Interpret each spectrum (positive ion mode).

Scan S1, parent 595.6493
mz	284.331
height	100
Candidate ion formulas, none certain: C39H83N2O+, score 0.20. Retention time: 4.8 min.

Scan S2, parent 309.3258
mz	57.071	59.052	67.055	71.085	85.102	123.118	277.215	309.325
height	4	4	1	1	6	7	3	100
By mass alone: 85.102 C6H13+, 71.085 C5H11+. Retention time: 4.6 min.

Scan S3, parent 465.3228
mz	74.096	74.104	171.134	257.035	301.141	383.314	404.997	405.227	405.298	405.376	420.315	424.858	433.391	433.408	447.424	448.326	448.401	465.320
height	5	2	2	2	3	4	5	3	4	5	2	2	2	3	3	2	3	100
Neutral losses: C2H4O2 to 405.298. By mass alone: 74.096 C4H12N+. Retention time: 4.8 min.

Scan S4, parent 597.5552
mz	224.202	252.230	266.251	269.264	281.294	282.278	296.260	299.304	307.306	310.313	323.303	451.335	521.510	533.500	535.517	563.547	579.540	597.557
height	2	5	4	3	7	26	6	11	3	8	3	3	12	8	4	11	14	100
Neutral losses: H2O to 579.540. Retention time: 5.4 min.

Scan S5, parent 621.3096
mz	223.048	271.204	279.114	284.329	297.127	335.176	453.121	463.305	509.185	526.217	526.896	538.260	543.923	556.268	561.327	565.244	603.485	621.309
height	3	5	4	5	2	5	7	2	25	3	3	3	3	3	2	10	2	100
C33H51O7P2+; most likely C33H50O7P2 as [M+H]+. No structure assigned. Retention time: 4.8 min.
Possible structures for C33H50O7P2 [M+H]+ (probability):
CC(C)(C)c1ccc(OP2OCC3(CO2)COP(=O)(Oc2ccc(C(C)(C)C)cc2C(C)(C)C)OC3)c(C(C)(C)C)c1 0.30
CC(C)(C)c1ccc(OP2(=O)OCC3(CO2)COP(=O)(c2ccc(C(C)(C)C)cc2C(C)(C)C)OC3)c(C(C)(C)C)c1 (in silico) 0.04
other 0.66
Peak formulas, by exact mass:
m/z 223.048 C4H17O6P2+
m/z 271.204 C19H27O+
m/z 297.127 C22H17O+
m/z 453.121 C21H27O7P2+ loss of C12H24
m/z 509.185 C25H35O7P2+ loss of C8H16
m/z 538.260 C28H44O6P2+•
m/z 556.268 C28H46O7P2+•
m/z 565.244 C29H43O7P2+ loss of C4H8
m/z 621.309 C33H51O7P2+ precursor

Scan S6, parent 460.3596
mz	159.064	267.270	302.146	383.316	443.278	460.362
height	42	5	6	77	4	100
Best ion formula, uncertain: C25H50NO6+. Retention time: 4.8 min.
Peak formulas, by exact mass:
m/z 159.064 C7H11O4+
m/z 383.316 C23H43O4+ loss of C2H7NO2
m/z 460.362 C25H50NO6+ precursor

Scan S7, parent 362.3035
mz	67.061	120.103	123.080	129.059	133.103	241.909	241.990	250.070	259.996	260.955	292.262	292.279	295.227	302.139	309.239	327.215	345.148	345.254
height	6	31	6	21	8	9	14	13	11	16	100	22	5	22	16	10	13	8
Best ion formula, uncertain: C21H41NNaO2+. This ion alone may not settle the call. Retention time: 4.6 min.

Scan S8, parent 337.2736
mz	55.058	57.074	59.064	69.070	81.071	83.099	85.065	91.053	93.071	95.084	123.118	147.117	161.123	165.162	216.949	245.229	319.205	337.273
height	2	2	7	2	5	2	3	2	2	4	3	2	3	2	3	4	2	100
Composition C21H37O3+; not identified further. Retention time: 5.3 min.

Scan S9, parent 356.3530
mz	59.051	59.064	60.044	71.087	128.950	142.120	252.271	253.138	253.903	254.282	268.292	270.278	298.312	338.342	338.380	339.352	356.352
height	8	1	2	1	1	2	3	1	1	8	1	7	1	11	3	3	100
Composition C22H46NO2+; not identified further. A better scan would help confirm this. Retention time: 4.6 min.
Peak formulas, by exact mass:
m/z 60.044 C2H6NO+
m/z 254.282 C17H36N+ loss of C5H10O2
m/z 270.278 C17H36NO+ loss of C5H10O
m/z 338.342 C22H44NO+ loss of H2O
m/z 356.352 C22H46NO2+ precursor

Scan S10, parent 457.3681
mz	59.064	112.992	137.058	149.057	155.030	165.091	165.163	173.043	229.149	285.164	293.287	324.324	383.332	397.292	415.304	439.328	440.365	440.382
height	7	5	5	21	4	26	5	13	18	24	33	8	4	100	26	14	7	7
Best ion formula, uncertain: C30H49O3+. Retention time: 5.2 min.

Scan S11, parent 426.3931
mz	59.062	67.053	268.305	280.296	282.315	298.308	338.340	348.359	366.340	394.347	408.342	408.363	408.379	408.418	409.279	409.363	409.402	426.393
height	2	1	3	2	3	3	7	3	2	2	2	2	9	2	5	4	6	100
Best ion formula, uncertain: C26H52NO3+. Retention time: 5.2 min.

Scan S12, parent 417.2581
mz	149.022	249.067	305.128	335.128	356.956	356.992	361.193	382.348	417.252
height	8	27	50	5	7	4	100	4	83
C25H38O3P+; most likely C25H37O3P as [M+H]+. No structure assigned. Class: Benzene and substituted derivatives. Retention time: 4.7 min.
Possible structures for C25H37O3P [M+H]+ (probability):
CC(C)(C)c1ccc(OP(C)(=O)Oc2ccc(C(C)(C)C)cc2C(C)(C)C)cc1 (in silico) 0.08
Cc1ccc(OP(O)Oc2ccc(C(C)(C)C)cc2C(C)(C)C)c(C(C)(C)C)c1 0.05
Cc1cc(C(C)(C)C)ccc1OP(O)Oc1ccc(C(C)(C)C)cc1C(C)(C)C 0.04
other 0.83
Peak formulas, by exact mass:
m/z 249.067 C13H14O3P+ loss of C12H24
m/z 305.128 C17H22O3P+ loss of C8H16
m/z 361.193 C21H30O3P+ loss of C4H8
m/z 417.252 C25H38O3P+ precursor

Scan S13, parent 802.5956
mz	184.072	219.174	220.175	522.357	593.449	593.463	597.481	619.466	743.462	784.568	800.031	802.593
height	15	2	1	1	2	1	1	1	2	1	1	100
Probably PC 36:2;O, C44H84NO9P, as [M+H]+. Retention time: 5.6 min.
Peak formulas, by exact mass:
m/z 184.072 C5H15NO4P+
m/z 219.174 C15H23O+
m/z 522.357 C26H53NO7P+
m/z 593.449 C32H66O7P+
m/z 597.481 C32H70O7P+
m/z 619.466 C34H68O7P+ loss of C10H17NO2
m/z 802.593 C44H85NO9P+ precursor

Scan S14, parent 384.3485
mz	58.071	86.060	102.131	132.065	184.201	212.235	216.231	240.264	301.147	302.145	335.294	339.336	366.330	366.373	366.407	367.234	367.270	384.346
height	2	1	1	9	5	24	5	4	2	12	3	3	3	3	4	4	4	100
Best ion formula, uncertain: C23H46NO3+. Retention time: 5.1 min.

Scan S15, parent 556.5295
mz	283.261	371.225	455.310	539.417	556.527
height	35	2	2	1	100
Candidate ion formulas, none certain: C34H70NO4+, score 0.62. Retention time: 5.1 min.

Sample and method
Species: Homo sapiens
Material: cells
Method: QTOF positive mode
Medium: delipidated serum DMEM
Treatment: oleic acid
Time: 24 h
Strain: Huh7 Lok cell line
Dose: 200 uM
Genotype: non-target control
Project: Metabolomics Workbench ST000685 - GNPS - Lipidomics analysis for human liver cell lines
Tags: Metabolomics Workbench, ST000685, MS analysis
Accession: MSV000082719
